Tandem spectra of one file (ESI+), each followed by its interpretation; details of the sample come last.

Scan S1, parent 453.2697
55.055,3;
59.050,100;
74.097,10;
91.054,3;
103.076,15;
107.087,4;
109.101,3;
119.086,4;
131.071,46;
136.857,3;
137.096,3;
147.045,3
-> Best ion formula, uncertain: C21H41O10+. Eluted at 6.9 min.
Annotated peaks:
59.050 = C3H7O+
103.076 = C5H11O2+
119.086 = C9H11+
131.071 = C6H11O3+

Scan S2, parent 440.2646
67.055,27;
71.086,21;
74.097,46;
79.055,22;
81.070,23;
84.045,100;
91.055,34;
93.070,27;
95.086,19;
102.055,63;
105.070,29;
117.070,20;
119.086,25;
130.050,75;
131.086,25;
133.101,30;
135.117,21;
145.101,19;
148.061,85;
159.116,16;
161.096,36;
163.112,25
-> Likely formula C23H37NO7 ([M+H]+, ion C23H38NO7+). Class: Carboxylic acids and derivatives. Eluted at 6.9 min.
Annotated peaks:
67.055 = C5H7+
71.086 = C5H11+
74.097 = C4H12N+
79.055 = C6H7+
81.070 = C6H9+
84.045 = C4H6NO+
91.055 = C7H7+
93.070 = C7H9+
95.086 = C7H11+
102.055 = C4H8NO2+
105.070 = C8H9+
117.070 = C9H9+
119.086 = C9H11+
130.050 = C5H8NO3+
131.086 = C10H11+
133.101 = C10H13+
135.117 = C10H15+
145.101 = C11H13+
148.061 = C5H10NO4+
159.116 = C12H15+
161.096 = C11H13O+
163.112 = C11H15O+

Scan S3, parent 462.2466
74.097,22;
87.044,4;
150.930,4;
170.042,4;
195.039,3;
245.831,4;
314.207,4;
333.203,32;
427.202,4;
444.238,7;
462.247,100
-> Likely formula C23H37NO7 ([M+Na]+, ion C23H37NNaO7+). Eluted at 6.9 min.

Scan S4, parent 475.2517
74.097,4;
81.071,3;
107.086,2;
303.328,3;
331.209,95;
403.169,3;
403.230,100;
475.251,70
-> Best ion formula, uncertain: C21H40NaO10+. Eluted at 6.9 min.
Annotated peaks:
331.209 = C15H32NaO6+
403.230 = C18H36NaO8+ loss of C3H4O2
475.251 = C21H40NaO10+ (precursor)

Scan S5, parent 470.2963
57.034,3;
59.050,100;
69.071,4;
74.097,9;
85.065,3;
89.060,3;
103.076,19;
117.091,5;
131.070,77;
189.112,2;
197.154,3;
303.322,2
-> Likely formula C21H40O10 ([M+NH4]+, ion C21H44NO10+). Eluted at 7.0 min.
Annotated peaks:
59.050 = C3H7O+
69.071 = C5H9+
103.076 = C5H11O2+
117.091 = C6H13O2+
131.070 = C6H11O3+

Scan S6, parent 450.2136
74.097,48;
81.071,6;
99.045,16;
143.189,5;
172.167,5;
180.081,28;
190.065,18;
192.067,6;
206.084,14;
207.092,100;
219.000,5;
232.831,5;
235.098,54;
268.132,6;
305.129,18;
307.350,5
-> [M+H]+ of C24H27N5O4; a weak lead is CC(=O)CCC(=O)N(Cc1ccc(-c2ccccc2-c2nn[nH]n2)cc1)C(C(=O)O)C(C)C or something close to it. Class: Carboxylic acids and derivatives. Eluted at 7.0 min.
Structure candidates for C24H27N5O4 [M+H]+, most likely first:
CC(=O)CCC(=O)N(Cc1ccc(-c2ccccc2-c2nn[nH]n2)cc1)C(C(=O)O)C(C)C, p=40%
CC(=O)CCC(=O)N(Cc1ccc(-c2ccccc2)c(-c2nn[nH]n2)c1)C(C(=O)O)C(C)C, p=4%
something else, p=56%
Annotated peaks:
74.097 = C4H12N+
81.071 = C6H9+
99.045 = C5H7O2+
180.081 = C13H10N+
190.065 = C14H8N+
206.084 = C14H10N2+•
207.092 = C14H11N2+
235.098 = C14H11N4+
305.129 = C19H17N2O2+

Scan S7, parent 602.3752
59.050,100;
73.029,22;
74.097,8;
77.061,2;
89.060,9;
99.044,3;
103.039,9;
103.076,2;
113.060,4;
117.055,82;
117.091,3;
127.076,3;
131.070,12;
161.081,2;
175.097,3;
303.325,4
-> [M+NH4]+ of C27H52O13; a weak lead is COC(=O)CCOCCOCCOCCOCCOCCOCCOCCOCCOCCC(=O)OC(C)(C)C or something close to it. Class: Carboxylic acids and derivatives. Eluted at 7.0 min.
Structure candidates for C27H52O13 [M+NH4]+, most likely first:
CC(C)(C)OC(=O)CCOCCOCCOCCOCCOCCOCCOCCOCCOCCOCC=O, p=16%
COC(=O)CCOCCOCCOCCOCCOCCOCCOCCOCCOCCC(=O)OC(C)(C)C, p=8%
CCOC(=O)COCCOCCOCCOCCOCCOCCOCCOCCOCCC(=O)OC(C)(C)C (in silico), p=6%
CCOC(=O)CCOCCOCCOCCOCCOCCOCCOCCOCCOCC(=O)OC(C)(C)C, p=6%
something else, p=64%
Annotated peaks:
59.050 = C3H7O+
73.029 = C3H5O2+
89.060 = C4H9O2+
103.039 = C4H7O3+
117.055 = C5H9O3+
131.070 = C6H11O3+

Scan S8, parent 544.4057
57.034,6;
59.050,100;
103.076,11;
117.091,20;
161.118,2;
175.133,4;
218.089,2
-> Likely formula C26H54O10 ([M+NH4]+, ion C26H58NO10+). Class: Organooxygen compounds. Eluted at 7.0 min.
Structure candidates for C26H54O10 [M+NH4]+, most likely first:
CC(O)COC(C)COC(C)COC(C)COC(C)COC(C)COC(C)COC(C)COCCO (in silico), p=13%
CC(CO)OCC(C)OCC(C)OCC(C)OCC(C)OCC(C)OCC(C)OCC(C)OCCO (in silico), p=7%
something else, p=80%
Annotated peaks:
57.034 = C3H5O+
59.050 = C3H7O+
103.076 = C5H11O2+
117.091 = C6H13O2+
175.133 = C9H19O3+

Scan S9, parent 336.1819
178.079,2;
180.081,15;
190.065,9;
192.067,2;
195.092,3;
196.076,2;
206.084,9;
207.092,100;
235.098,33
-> [M+H]+ of C19H21N5O, probably N-[[4-[2-(2H-tetrazol-5-yl)phenyl]phenyl]methyl]pentanamide, CCCCC(=O)NCc1ccc(-c2ccccc2-c2nn[nH]n2)cc1. Class: Benzene and substituted derivatives. Eluted at 7.0 min.
Structure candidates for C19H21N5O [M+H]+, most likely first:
N-[[4-[2-(2H-tetrazol-5-yl)phenyl]phenyl]methyl]pentanamide, CCCCC(=O)NCc1ccc(-c2ccccc2-c2nn[nH]n2)cc1, p=74%
something else, p=26%
Annotated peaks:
180.081 = C13H10N+
190.065 = C14H8N+
207.092 = C14H11N2+
235.098 = C14H11N4+ (piece *Cc1ccc(-c2ccccc2-c2nn[nH]n2)cc1)

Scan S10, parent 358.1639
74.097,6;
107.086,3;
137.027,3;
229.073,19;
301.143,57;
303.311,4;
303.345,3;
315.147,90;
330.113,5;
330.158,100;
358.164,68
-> Best ion formula, uncertain: C19H21N5NaO+. Eluted at 7.0 min.

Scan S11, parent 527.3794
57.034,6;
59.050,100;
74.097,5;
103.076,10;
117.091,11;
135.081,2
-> Best ion formula, uncertain: C26H55O10+. Eluted at 7.0 min.
Structure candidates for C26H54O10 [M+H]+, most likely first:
CCOCC(O)COC(C)COC(C)COC(C)COC(C)COC(C)COC(C)COC(C)CO, p=22%
something else, p=78%
Annotated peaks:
57.034 = C3H5O+
59.050 = C3H7O+
103.076 = C5H11O2+
117.091 = C6H13O2+

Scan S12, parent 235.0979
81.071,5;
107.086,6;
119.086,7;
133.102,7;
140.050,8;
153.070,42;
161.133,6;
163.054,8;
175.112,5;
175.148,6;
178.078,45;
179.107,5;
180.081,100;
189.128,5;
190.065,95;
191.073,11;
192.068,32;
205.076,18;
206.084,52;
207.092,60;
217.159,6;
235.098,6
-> Ion formula C14H11N4+; adduct and structure open. Eluted at 7.0 min.

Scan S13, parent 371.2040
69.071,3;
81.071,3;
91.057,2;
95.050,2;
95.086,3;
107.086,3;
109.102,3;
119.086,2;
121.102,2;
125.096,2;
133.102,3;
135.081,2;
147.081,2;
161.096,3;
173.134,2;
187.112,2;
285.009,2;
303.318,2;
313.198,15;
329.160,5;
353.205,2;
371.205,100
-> Likely formula C17H32O7 ([M+Na]+, ion C17H32NaO7+). This ion alone may not settle the call. Eluted at 7.1 min.
Annotated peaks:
69.071 = C5H9+
81.071 = C6H9+
95.050 = C6H7O+
95.086 = C7H11+
107.086 = C8H11+
109.102 = C8H13+
119.086 = C9H11+
121.102 = C9H13+
125.096 = C8H13O+
133.102 = C10H13+
135.081 = C9H11O+
147.081 = C10H11O+
161.096 = C11H13O+
173.134 = C13H17+
187.112 = C13H15O+
313.198 = C15H30NaO5+ loss of C2H2O2
371.205 = C17H32NaO7+ (precursor)

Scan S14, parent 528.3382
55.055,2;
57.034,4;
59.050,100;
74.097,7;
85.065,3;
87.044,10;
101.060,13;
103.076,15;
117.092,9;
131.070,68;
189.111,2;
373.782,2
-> Likely formula C24H46O11 ([M+NH4]+, ion C24H50NO11+). Eluted at 7.1 min.
Annotated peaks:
59.050 = C3H7O+
87.044 = C4H7O2+
101.060 = C5H9O2+
103.076 = C5H11O2+
117.092 = C6H13O2+
131.070 = C6H11O3+

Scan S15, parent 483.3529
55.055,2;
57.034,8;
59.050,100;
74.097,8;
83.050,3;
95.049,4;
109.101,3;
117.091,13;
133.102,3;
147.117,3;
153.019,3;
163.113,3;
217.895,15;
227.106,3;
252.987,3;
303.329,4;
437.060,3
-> [M+H]+ of C24H50O9; probably PPG (8), CC(O)COC(C)COC(C)COC(C)COC(C)COC(C)COC(C)COC(C)CO or a near isomer. Class: Organooxygen compounds. Eluted at 7.1 min.
Structure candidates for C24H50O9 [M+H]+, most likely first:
PPG (8), CC(O)COC(C)COC(C)COC(C)COC(C)COC(C)COC(C)COC(C)CO, p=41%
CC(O)COC(C)COC(C)COC(C)COCC(C)OCC(C)OCC(C)OCC(C)O, p=6%
something else, p=53%
Annotated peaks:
57.034 = C3H5O+
59.050 = C3H7O+
117.091 = C6H13O2+

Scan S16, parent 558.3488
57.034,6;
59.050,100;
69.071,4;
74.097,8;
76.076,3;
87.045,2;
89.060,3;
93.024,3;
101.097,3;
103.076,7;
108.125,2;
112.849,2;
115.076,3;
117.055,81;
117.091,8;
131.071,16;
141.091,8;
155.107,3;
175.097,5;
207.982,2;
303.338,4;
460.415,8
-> Likely formula C25H48O12 ([M+NH4]+, ion C25H52NO12+). Eluted at 7.1 min.
Annotated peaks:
57.034 = C3H5O+
59.050 = C3H7O+
103.076 = C5H11O2+
117.055 = C5H9O3+
117.091 = C6H13O2+
131.071 = C6H11O3+
141.091 = C8H13O2+
175.097 = C8H15O4+

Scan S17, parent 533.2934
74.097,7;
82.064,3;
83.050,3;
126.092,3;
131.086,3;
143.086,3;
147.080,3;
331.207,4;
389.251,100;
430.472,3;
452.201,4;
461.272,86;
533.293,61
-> Likely formula C24H46O11 ([M+Na]+, ion C24H46NaO11+). Eluted at 7.1 min.
Annotated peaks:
389.251 = C18H38NaO7+
461.272 = C21H42NaO9+ loss of C3H4O2
533.293 = C24H46NaO11+ (precursor)

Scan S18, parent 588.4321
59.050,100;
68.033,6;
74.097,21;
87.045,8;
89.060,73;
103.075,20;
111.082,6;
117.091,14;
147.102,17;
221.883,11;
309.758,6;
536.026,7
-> Best ion formula, uncertain: C28H62NO11+. Eluted at 7.1 min.
Annotated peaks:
59.050 = C3H7O+
87.045 = C4H7O2+
89.060 = C4H9O2+
103.075 = C5H11O2+
117.091 = C6H13O2+
147.102 = C7H15O3+

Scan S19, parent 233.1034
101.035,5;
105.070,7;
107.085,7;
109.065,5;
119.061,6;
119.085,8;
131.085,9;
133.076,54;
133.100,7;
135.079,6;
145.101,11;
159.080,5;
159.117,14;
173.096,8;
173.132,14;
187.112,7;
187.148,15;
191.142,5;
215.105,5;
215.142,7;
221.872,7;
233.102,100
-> Likely formula C11H12N4O2 ([M+H]+, ion C11H13N4O2+). Eluted at 7.1 min.
Structure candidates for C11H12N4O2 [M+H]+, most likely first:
4,6-dimethoxy-N-phenyl-1,3,5-triazin-2-amine, COc1nc(Nc2ccccc2)nc(OC)n1, p=49%
something else, p=51%
Annotated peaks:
101.035 = C3H5N2O2+
105.070 = C8H9+
107.085 = C8H11+
109.065 = C7H9O+
119.061 = C7H7N2+
119.085 = C9H11+
133.076 = C8H9N2+
173.096 = C10H11N3+•
233.102 = C11H13N4O2+ (precursor)

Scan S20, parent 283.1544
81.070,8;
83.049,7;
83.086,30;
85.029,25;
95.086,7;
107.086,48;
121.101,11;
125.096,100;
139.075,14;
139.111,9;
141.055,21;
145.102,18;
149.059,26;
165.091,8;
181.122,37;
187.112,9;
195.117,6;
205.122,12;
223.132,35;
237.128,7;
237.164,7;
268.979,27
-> Likely formula C15H22O5 ([M+H]+, ion C15H23O5+). Eluted at 7.2 min.
Annotated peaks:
81.070 = C6H9+
83.049 = C5H7O+
83.086 = C6H11+
85.029 = C4H5O2+
95.086 = C7H11+
107.086 = C8H11+
121.101 = C9H13+
125.096 = C8H13O+
139.075 = C8H11O2+
139.111 = C9H15O+
141.055 = C7H9O3+
145.102 = C11H13+
149.059 = C9H9O2+
165.091 = C10H13O2+
181.122 = C11H17O2+
187.112 = C13H15O+ loss of C2H8O4
205.122 = C13H17O2+ loss of C2H6O3

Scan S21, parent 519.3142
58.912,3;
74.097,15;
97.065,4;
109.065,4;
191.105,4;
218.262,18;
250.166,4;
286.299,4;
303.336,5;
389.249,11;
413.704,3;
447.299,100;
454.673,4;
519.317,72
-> Ion formula C24H48NaO10+; adduct and structure open. This ion alone may not settle the call. Eluted at 7.2 min.

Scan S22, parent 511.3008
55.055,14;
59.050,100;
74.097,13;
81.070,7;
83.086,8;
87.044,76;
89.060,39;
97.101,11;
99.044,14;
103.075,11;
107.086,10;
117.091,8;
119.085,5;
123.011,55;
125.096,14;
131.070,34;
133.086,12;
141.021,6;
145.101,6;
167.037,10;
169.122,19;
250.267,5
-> By mass alone: 169.122 C10H17O2+, 145.101 C11H13+, 133.086 C6H13O3+, 131.070 C6H11O3+, 125.096 C8H13O+, 117.091 C6H13O2+, 107.086 C8H11+, 103.075 C5H11O2+, 99.044 C5H7O2+, 97.101 C7H13+, 89.060 C4H9O2+, 87.044 C4H7O2+, 83.086 C6H11+, 81.070 C6H9+, 74.097 C4H12N+. Often a marker: 89.060 (polyethylene glycol unit); isomers are possible. Eluted at 7.2 min.

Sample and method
Source given for the study: environmental samples
MS platform: Q Exactive HF
Preparation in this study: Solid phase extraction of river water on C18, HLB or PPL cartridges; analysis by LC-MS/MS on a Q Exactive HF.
Sample: material: river water dissolved organic matter; extract: PPL solid phase extraction
Study: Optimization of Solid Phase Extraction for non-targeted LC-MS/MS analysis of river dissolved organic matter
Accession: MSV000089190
